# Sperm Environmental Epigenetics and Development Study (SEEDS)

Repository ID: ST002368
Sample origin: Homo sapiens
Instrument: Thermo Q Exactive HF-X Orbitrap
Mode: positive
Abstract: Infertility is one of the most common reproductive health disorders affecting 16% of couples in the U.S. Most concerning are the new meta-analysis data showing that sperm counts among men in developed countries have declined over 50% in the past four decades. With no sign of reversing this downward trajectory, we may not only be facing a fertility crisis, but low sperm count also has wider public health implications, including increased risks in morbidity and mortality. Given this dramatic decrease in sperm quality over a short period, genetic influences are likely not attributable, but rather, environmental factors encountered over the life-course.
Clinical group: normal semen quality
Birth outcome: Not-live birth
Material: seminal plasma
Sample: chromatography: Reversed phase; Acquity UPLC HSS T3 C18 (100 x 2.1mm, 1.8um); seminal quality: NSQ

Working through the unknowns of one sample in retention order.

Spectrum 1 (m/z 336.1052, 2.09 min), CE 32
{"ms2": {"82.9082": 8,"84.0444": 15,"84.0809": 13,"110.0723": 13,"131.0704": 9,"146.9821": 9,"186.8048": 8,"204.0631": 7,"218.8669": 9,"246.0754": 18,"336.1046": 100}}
Likely formula C14H19NO7 ([M+Na]+, ion C14H19NNaO7+). A better scan would help confirm this.
Peaks: 84.0444 C4H6NO+; 84.0809 C5H10N+; 131.0704 C6H11O3+; 204.0631 C9H11NNaO3+; 246.0754 C13H12NO4+ loss of CH7NaO3; 336.1046 C14H19NNaO7+ precursor

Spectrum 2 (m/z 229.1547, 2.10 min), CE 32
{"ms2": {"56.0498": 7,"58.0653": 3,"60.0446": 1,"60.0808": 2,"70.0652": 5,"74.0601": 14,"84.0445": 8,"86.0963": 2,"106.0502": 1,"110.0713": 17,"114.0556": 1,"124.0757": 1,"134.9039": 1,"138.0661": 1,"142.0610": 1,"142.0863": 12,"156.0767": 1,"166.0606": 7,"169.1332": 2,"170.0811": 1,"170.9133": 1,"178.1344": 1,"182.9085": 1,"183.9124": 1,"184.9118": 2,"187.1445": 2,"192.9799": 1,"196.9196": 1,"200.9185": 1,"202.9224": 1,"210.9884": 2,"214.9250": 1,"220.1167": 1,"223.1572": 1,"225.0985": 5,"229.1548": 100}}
Best ion formula, uncertain: C11H21N2O3+. A better scan would help confirm this. The spectrum may be mixed.
Peaks: 56.0498 C3H6N+; 58.0653 C3H8N+; 60.0446 C2H6NO+; 60.0808 C3H10N+; 70.0652 C4H8N+; 74.0601 C3H8NO+; 84.0445 C4H6NO+; 86.0963 C5H12N+; 106.0502 C3H8NO3+; 114.0556 C5H8NO2+; 124.0757 C7H10NO+; 142.0863 C7H12NO2+ loss of C4H9NO; 169.1332 C9H17N2O+ loss of C2H4O2; 170.0811 C8H12NO3+ loss of C3H9N; 187.1445 C9H19N2O2+ loss of C2H2O; 229.1548 C11H21N2O3+ precursor

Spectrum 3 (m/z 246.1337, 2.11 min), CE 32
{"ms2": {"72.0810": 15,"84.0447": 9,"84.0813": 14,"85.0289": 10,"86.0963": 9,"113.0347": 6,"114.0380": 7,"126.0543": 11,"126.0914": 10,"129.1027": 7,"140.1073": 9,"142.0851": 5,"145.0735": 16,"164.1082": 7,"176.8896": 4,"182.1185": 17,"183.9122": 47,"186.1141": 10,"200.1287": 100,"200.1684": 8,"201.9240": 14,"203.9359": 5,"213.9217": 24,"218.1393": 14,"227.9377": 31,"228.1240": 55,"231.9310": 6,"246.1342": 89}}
Best ion formula, uncertain: C11H20NO5+. Class: Carboxylic acids and derivatives.
Peaks: 72.0810 C4H10N+; 84.0447 C4H6NO+; 84.0813 C5H10N+; 85.0289 C4H5O2+; 86.0963 C5H12N+; 126.0543 C6H8NO2+; 126.0914 C7H12NO+; 140.1073 C8H14NO+; 182.1185 C10H16NO2+ loss of CH2O2 + H2O; 200.1287 C10H18NO3+ loss of CH2O2; 218.1393 C10H20NO4+ loss of CO; 228.1240 C11H18NO4+ loss of H2O; 246.1342 C11H20NO5+ precursor
